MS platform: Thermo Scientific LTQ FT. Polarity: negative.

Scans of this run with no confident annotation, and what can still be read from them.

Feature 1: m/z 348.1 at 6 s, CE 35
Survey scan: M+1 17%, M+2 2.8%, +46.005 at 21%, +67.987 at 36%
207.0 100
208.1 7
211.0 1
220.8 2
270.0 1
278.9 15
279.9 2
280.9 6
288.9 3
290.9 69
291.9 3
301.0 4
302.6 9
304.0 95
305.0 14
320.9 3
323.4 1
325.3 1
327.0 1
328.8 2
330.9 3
Best ion formula, uncertain: C16H18N3O4S-. This spectrum alone may not be enough to confirm it.

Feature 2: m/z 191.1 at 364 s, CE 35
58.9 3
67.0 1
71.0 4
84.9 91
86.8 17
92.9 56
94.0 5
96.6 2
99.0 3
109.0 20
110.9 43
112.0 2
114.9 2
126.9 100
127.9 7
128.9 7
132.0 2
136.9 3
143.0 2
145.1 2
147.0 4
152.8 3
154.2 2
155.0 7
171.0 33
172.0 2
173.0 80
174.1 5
Best ion formula, uncertain: C7H11O6-. This spectrum alone may not be enough to confirm it.

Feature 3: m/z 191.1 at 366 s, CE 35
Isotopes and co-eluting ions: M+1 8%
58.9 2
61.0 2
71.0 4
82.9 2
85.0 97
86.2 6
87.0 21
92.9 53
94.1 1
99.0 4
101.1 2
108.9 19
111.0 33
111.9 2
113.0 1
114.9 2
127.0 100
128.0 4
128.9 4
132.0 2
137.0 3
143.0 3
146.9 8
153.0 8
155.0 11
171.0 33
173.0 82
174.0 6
Best ion formula, uncertain: C7H11O6-. This spectrum alone may not be enough to confirm it.

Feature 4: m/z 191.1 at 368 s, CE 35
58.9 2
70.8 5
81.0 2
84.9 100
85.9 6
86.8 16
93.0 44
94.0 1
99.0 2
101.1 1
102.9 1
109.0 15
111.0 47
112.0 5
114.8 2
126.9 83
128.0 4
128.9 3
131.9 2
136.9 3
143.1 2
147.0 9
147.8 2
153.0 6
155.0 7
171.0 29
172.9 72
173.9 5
Best ion formula, uncertain: C7H11O6-. This spectrum alone may not be enough to confirm it.

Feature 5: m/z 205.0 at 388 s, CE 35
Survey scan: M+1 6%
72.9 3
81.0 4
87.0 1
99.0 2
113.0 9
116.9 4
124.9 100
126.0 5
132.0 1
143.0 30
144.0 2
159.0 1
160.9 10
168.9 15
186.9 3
Best ion formula, uncertain: C7H9O7-. This spectrum alone may not be enough to confirm it.

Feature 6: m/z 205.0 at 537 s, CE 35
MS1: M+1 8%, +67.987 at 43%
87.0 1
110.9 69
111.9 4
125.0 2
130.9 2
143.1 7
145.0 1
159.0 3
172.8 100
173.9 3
Best ion formula, uncertain: C7H9O7-. This spectrum alone may not be enough to confirm it.

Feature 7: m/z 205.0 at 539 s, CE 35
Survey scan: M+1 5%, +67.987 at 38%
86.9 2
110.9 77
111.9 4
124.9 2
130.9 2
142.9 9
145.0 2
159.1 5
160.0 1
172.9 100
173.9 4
Best ion formula, uncertain: C7H9O7-. This spectrum alone may not be enough to confirm it.

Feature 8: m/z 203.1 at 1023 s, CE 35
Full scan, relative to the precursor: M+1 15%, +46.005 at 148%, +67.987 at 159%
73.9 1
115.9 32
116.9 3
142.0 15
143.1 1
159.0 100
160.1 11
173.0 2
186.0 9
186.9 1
Best ion formula, uncertain: C11H11N2O2-. This spectrum alone may not be enough to confirm it.

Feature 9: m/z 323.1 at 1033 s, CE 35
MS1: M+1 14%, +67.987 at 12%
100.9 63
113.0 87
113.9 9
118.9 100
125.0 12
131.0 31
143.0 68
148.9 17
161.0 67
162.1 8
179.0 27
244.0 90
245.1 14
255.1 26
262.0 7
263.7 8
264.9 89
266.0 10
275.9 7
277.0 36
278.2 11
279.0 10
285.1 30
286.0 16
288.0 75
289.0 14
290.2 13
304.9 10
Best ion formula, uncertain: C13H23O9-. This spectrum alone may not be enough to confirm it.

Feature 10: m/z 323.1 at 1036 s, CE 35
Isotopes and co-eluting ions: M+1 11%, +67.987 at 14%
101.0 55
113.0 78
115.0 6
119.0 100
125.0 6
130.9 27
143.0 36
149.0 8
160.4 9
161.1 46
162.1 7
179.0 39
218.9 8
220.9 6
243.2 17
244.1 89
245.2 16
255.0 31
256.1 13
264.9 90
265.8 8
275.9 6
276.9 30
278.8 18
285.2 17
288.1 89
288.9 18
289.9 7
Best ion formula, uncertain: C13H23O9-. This spectrum alone may not be enough to confirm it.

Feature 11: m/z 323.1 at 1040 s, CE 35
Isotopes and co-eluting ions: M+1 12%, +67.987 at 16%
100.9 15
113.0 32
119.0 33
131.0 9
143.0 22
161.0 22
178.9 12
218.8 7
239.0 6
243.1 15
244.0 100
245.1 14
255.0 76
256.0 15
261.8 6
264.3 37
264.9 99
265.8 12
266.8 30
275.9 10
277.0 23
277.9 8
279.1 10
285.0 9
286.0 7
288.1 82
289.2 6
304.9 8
Best ion formula, uncertain: C13H23O9-. This spectrum alone may not be enough to confirm it.

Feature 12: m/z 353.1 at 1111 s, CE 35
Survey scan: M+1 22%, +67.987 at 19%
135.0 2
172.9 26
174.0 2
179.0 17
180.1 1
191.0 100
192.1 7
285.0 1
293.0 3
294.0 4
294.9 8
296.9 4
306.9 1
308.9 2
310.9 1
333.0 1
Best ion formula, uncertain: C16H17O9-. This spectrum alone may not be enough to confirm it.

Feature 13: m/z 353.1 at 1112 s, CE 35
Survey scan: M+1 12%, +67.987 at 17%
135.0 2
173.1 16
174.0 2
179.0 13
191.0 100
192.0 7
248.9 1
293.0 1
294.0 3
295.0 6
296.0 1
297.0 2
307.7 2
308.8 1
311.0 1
[M-H]- of C16H18O9; best candidate, uncertain: Chlorogenic Acid, O=C(C=Cc1ccc(O)c(O)c1)OC1CC(O)(C(=O)O)CC(O)C1O. This spectrum alone may not be enough to confirm it.
Chance of each structure for C16H18O9 [M-H]-: Chlorogenic Acid, O=C(C=Cc1ccc(O)c(O)c1)OC1CC(O)(C(=O)O)CC(O)C1O (52%) | other (48%)

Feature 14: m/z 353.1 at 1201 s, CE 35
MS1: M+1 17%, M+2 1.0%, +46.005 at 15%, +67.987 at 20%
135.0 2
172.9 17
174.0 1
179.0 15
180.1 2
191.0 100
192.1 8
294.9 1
Best ion formula, uncertain: C16H17O9-. This spectrum alone may not be enough to confirm it.

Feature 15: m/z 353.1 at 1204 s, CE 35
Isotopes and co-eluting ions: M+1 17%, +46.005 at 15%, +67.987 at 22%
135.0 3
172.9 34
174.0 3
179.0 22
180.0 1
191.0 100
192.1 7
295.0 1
[M-H]- of C16H18O9; best candidate, uncertain: Chlorogenic Acid, O=C(C=Cc1ccc(O)c(O)c1)OC1CC(O)(C(=O)O)CC(O)C1O. This spectrum alone may not be enough to confirm it.
Chance of each structure for C16H18O9 [M-H]-: Chlorogenic Acid, O=C(C=Cc1ccc(O)c(O)c1)OC1CC(O)(C(=O)O)CC(O)C1O (51%) | other (49%)

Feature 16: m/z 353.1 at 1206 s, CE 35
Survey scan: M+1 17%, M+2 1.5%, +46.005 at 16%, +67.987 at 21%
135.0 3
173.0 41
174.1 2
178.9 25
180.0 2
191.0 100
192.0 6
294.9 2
Best ion formula, uncertain: C16H17O9-. This spectrum alone may not be enough to confirm it.

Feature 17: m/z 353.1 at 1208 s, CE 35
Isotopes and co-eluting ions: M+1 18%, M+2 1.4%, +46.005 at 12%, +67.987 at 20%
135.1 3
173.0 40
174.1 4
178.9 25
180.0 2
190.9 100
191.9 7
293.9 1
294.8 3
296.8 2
Best ion formula, uncertain: C16H17O9-. This spectrum alone may not be enough to confirm it.

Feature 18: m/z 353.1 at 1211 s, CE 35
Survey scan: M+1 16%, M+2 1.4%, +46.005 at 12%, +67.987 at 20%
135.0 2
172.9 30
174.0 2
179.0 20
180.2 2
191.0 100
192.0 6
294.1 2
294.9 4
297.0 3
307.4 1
Best ion formula, uncertain: C16H17O9-. This spectrum alone may not be enough to confirm it.

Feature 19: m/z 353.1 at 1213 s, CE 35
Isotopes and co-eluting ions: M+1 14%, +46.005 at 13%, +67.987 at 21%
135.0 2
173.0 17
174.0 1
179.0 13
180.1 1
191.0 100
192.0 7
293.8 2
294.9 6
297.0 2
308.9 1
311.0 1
Best ion formula, uncertain: C16H17O9-. This spectrum alone may not be enough to confirm it.
